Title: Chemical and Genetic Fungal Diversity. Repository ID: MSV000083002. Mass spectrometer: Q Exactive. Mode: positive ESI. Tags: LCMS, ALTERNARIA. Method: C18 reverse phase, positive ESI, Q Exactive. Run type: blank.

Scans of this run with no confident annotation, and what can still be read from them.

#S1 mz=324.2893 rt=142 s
[62.0602|100.0 "C2H8NO+"; 67.0542|12.2 "C5H7+"; 69.0699|13.6 "C5H9+"; 81.0699|16.7 "C6H9+"; 83.0855|9.3 "C6H11+"; 95.0854|15.4 "C7H11+"; 109.1011|9.0 "C8H13+"; 121.1008|9.7 "C9H13+"; 181.0856|11.3; 324.2901|14.7 "precursor"]
ID: Tentatively the lipid NAE 18:2 (C20H37NO2, [M+H]+).

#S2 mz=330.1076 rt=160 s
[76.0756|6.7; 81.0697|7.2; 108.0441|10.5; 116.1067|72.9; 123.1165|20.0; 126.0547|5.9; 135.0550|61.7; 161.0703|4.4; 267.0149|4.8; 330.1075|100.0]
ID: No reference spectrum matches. Candidate ion formulas, none certain: C16H16N3O5+ (score 0.83, explains 89%). Top candidate: [M+H]+ of C16H15N3O5. Assuming C16H16N3O5+: fragment formulas: 161.0703 C9H9N2O+, 135.0550 C7H7N2O+, 126.0547 C6H8NO2+, 108.0441 C6H6NO+, 81.0697 C6H9+.

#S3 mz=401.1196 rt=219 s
[124.0756|5.8; 133.0280|4.8 "C8H5O2+"; 137.0592|5.1 "C8H9O2+"; 163.0387|5.4 "C9H7O3+"; 167.0694|4.7 "C9H11O3+"; 217.0813|5.2; 247.1665|13.5; 261.1459|6.1; 291.1162|5.8; 401.1196|100.0 "precursor"]
ID: Tentative composition C19H22NaO8+.

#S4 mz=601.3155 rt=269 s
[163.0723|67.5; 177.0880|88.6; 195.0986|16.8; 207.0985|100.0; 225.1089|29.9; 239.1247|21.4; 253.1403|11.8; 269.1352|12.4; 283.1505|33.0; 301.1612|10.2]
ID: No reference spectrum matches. Candidate ion formulas, none certain: C32H50NaO7S+ (score 0.22, explains 93%).

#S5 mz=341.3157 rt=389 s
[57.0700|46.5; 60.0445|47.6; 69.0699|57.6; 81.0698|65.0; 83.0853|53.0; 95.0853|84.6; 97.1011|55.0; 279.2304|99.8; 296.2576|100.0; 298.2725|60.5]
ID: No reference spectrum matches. Candidate ion formulas, none certain: C20H41N2O2+ (score 0.51, explains 80%). Top candidate: [M+H]+ of C20H40N2O2. Assuming C20H41N2O2+: fragment formulas: 298.2725 C18H36NO2+, 296.2576 C18H34NO2+, 97.1011 C7H13+, 95.0853 C7H11+, 83.0853 C6H11+, 81.0698 C6H9+, 69.0699 C5H9+, 60.0445 C2H6NO+, 57.0700 C4H9+. Mass differences fit C2H7N to 296.2576.

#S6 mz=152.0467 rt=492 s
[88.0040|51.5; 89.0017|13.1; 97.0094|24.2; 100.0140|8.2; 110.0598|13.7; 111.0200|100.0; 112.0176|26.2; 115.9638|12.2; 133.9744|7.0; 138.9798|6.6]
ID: Composition C6H11KNO+; not identified further. Another ion of the same compound would help confirm this. Some main peaks are unassigned, so the spectrum may be mixed.

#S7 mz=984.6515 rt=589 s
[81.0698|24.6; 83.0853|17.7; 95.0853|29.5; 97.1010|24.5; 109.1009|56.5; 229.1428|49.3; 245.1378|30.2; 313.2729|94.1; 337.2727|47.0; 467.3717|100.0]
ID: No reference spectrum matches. No confident formula. By mass alone: 109.1009 C8H13+, 97.1010 C7H13+, 95.0853 C7H11+, 83.0853 C6H11+, 81.0698 C6H9+.

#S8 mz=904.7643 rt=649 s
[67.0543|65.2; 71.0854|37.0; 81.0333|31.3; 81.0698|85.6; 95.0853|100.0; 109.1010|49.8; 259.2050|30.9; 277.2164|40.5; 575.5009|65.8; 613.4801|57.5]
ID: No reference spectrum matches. No confident formula. By mass alone: 109.1010 C8H13+, 95.0853 C7H11+, 81.0698 C6H9+, 81.0333 C5H5O+, 71.0854 C5H11+, 67.0543 C5H7+.

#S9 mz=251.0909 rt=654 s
[57.0336|1.9; 59.0493|27.3 "C3H7O+"; 107.0849|1.7; 139.0385|1.6; 145.1002|1.6; 191.0697|2.2 "C11H11O3+"; 205.0862|4.9 "C12H13O3+"; 233.0805|50.7 "C13H13O4+"; 234.0837|2.4; 251.0908|100.0 "precursor"]
ID: [M+H]+ of C13H14O5, probably Citrinin, CC1=C2C(=COC(C)C2C)C(=O)C(C(=O)O)=C1O.
Chance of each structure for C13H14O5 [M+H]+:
Citrinin, CC1=C2C(=COC(C)C2C)C(=O)C(C(=O)O)=C1O: 83%
none of these: 17%
